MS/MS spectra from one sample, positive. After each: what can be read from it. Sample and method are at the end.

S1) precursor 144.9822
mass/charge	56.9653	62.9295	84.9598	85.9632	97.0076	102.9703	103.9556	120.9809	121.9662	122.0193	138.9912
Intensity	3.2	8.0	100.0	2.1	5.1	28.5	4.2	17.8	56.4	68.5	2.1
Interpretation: Likely inorganic or metal-containing ion. It comes off at 405 s.

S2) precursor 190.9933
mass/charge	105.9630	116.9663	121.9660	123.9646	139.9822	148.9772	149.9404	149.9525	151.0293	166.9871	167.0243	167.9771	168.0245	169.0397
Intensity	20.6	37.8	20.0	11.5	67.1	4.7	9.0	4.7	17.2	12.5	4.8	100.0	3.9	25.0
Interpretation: Likely inorganic or metal-containing ion. It comes off at 406 s.

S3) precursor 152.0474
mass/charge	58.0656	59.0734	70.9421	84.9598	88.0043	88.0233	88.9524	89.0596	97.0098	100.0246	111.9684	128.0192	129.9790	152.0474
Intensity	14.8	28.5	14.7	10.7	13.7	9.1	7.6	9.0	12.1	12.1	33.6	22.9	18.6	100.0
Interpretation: Fragments with one fitting formula: 89.0596 C4H9O2+, 58.0656 C3H8N+. Commonly read as 89.0596 (polyethylene glycol unit), though other structures fit. It comes off at 403 s.
